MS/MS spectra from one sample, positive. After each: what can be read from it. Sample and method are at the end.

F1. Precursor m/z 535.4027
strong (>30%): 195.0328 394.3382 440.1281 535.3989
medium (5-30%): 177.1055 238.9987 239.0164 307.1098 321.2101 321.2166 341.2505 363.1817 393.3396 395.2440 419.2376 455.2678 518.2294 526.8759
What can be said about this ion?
No confident match or formula. Eluted at 3.0 min.

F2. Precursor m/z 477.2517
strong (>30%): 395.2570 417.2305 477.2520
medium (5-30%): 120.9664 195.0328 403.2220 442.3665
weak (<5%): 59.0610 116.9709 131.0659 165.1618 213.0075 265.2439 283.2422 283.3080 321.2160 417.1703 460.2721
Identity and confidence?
Mass differences fit C2H4O2 to 417.2305. By mass alone: 59.0610 C2H7N2+. Eluted at 3.0 min.

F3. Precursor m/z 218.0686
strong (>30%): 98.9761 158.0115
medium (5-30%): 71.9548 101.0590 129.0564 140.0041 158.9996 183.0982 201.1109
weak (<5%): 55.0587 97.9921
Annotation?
Likely calcium adduct ion: CaC5H17NO4Na+. Eluted at 3.1 min.

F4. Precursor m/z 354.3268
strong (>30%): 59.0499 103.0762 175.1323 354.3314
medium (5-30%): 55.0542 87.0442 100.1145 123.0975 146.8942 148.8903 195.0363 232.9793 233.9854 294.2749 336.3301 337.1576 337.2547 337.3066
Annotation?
By mass alone: 103.0762 C5H11O2+, 87.0442 C4H7O2+, 59.0499 C3H7O+, 55.0542 C4H7+. Eluted at 3.2 min.

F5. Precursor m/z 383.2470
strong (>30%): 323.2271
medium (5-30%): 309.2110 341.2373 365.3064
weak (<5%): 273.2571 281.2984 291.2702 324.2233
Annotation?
Mass differences fit C2H2O to 341.2373, C2H4O2 to 323.2271. Eluted at 3.3 min.

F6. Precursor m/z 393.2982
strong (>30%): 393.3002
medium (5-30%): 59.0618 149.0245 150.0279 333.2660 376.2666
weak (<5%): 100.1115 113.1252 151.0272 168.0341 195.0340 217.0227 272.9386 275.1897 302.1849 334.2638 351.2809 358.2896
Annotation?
Best ion formula, uncertain: C22H42NaO4+. This ion alone may not settle the call. Eluted at 3.5 min.

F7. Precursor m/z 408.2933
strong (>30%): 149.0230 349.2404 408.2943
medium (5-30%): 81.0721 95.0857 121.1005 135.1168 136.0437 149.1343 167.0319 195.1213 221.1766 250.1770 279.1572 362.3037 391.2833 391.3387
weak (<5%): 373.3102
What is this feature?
By mass alone: 135.1168 C10H15+, 95.0857 C7H11+. Eluted at 3.5 min.

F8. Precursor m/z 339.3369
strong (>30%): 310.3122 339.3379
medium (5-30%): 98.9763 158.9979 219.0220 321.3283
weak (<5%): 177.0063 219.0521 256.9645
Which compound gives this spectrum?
Ranked ion formulas (unconfirmed): C21H43N2O+, score 0.65. Top candidate: [M+H]+ of C21H42N2O. Assuming C21H43N2O+: main product ions: 321.3283 C21H41N2+, 310.3122 C20H40NO+. Eluted at 3.6 min.

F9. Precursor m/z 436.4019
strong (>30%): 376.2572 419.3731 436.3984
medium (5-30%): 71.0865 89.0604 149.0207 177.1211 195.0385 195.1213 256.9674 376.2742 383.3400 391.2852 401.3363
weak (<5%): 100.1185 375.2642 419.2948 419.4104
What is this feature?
By mass alone: 89.0604 C4H9O2+, 71.0865 C5H11+. Eluted at 3.8 min.

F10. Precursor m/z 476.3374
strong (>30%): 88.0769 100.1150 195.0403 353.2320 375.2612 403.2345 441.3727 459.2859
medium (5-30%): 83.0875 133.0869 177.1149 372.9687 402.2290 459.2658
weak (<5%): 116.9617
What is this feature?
By mass alone: 133.0869 C6H13O3+, 88.0769 C4H10NO+. Eluted at 3.8 min.

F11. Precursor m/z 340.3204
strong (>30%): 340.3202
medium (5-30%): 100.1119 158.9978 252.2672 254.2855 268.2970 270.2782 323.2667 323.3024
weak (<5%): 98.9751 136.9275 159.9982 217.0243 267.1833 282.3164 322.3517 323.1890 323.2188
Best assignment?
Best ion formula, uncertain: C21H42NO2+. Eluted at 4.1 min.

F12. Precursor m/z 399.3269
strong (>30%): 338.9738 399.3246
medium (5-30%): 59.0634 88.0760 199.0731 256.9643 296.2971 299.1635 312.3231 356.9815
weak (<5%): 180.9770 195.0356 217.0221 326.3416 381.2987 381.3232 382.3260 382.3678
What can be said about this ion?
By mass alone: 88.0760 C4H10NO+. Eluted at 4.3 min.

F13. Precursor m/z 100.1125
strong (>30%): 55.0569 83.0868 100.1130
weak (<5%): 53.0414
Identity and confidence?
Composition C6H14N+; not identified further. Eluted at 4.4 min.

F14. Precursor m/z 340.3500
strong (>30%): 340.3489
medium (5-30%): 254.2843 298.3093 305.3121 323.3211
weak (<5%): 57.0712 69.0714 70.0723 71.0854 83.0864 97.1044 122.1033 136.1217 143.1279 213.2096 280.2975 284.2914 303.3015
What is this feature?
Mass differences fit H2O + NH3 to 305.3121. By mass alone: 83.0864 C6H11+, 71.0854 C5H11+. Eluted at 4.6 min.

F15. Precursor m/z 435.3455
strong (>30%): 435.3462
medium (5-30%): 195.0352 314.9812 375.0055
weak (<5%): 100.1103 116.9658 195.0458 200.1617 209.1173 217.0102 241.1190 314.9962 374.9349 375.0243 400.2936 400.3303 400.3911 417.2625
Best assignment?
Best ion formula, uncertain: C25H48NaO4+. This ion alone may not settle the call. Eluted at 4.8 min.

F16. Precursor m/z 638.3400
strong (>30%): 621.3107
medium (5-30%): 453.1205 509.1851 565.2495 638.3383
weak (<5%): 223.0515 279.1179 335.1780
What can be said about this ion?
Best ion formula, uncertain: C33H54NO7P2+. Eluted at 4.8 min.
Peaks: 638.3383 C33H54NO7P2+ precursor; 621.3107 C33H51O7P2+ (NH3 lost); 565.2495 C29H43O7P2+ (C4H11N lost); 509.1851 C25H35O7P2+ (C8H19N lost)
Structure candidates for C33H50O7P2 [M+NH4]+, most likely first: 0.39 CC(C)(C)c1ccc(OP2OCC3(CO2)COP(=O)(Oc2ccc(C(C)(C)C)cc2C(C)(C)C)OC3)c(C(C)(C)C)c1; 0.61 other

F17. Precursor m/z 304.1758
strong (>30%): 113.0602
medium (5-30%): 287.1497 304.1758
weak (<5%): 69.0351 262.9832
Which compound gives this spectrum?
[M+NH4]+ of C14H22O6; a weak lead is C=C(C)C(=O)OCCOCCOCCOC(=O)C(=C)C or something close to it. Likely class: Carboxylic acids and derivatives. Eluted at 4.9 min.
Peaks: 304.1758 C14H26NO6+ precursor; 287.1497 C14H23O6+ (NH3 lost); 113.0602 C6H9O2+ (C8H17NO4 lost)
Structure candidates for C14H22O6 [M+NH4]+, most likely first: 0.47 C=C(C)C(=O)OCCOCCOCCOC(=O)C(=C)C; 0.53 other

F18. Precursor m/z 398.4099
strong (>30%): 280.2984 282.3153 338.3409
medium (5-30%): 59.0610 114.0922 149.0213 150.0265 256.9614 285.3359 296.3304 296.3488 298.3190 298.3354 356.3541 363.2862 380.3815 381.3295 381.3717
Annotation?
By mass alone: 114.0922 C6H12NO+, 59.0610 C2H7N2+. Eluted at 5.0 min.

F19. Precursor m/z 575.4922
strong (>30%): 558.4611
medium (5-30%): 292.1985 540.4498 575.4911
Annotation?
Best ion formula, uncertain: C34H63N4O3+. Eluted at 5.0 min.
Peaks: 575.4911 C34H63N4O3+ precursor; 558.4611 C34H60N3O3+ (NH3 lost)

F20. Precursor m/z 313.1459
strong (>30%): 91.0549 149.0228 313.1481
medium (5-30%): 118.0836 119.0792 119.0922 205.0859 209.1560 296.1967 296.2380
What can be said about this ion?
Likely Benzyl butyl phthalate, CCCCOC(=O)c1ccccc1C(=O)OCc1ccccc1 or a close isomer (C19H20O4, [M+H]+). Likely class: Benzene and substituted derivatives. Eluted at 5.0 min.
Peaks: 205.0859 C12H13O3+ (C7H8O lost); 149.0228 C8H5O3+ (C11H16O lost); 91.0549 C7H7+
Structure candidates for C19H20O4 [M+H]+, most likely first: 0.44 Benzyl butyl phthalate, CCCCOC(=O)c1ccccc1C(=O)OCc1ccccc1; 0.56 other

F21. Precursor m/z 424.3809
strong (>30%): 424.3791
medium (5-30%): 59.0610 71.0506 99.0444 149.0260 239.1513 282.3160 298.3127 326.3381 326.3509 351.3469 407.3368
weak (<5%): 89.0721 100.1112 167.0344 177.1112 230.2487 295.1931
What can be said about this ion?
By mass alone: 100.1112 C6H14N+, 89.0721 C3H9N2O+, 59.0610 C2H7N2+. Eluted at 5.1 min.

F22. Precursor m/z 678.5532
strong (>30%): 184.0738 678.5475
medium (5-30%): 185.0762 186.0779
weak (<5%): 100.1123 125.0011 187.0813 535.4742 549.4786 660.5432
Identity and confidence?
Ranked ion formulas (unconfirmed): C36H77N3O6P+, score 0.56. Top candidate: [M+H]+ of C36H76N3O6P. Eluted at 5.2 min.

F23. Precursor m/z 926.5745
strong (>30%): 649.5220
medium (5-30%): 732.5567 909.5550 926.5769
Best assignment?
Ion C49H85NO13P+, likely [M+NH4]+ of C49H81O13P; structure open. Likely class: Glycerophospholipids. This scan alone may not settle the call. Eluted at 5.3 min.
Peaks: 926.5769 C49H85NO13P+ precursor; 909.5550 C49H82O13P+ (NH3 lost)

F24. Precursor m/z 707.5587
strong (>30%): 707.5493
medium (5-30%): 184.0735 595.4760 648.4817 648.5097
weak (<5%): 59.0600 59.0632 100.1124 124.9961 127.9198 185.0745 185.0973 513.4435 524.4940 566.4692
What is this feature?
By mass alone: 100.1124 C6H14N+, 59.0600 C2H7N2+. Eluted at 5.3 min.

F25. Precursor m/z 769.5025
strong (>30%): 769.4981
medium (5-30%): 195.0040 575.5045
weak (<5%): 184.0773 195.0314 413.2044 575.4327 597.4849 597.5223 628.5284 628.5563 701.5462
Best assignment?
Ion C40H75NaO10P+, likely [M+Na]+ of C40H75O10P; structure open. Likely class: Glycerophospholipids. Eluted at 5.4 min.
Peaks: 769.4981 C40H75NaO10P+ precursor; 597.5223 C38H70NaO3+ (C2H5O7P lost); 195.0040 C3H9NaO6P+

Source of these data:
Organism or sample type: Homo sapiens
Sample metadata: method: positive mode QTOF; strain: Huh-7; material: cultured liver cells
Project: Metabolomics Workbench ST000665 - GNPS - Nonalcoholic fatty liver disease (NAFLD) Studies
Repository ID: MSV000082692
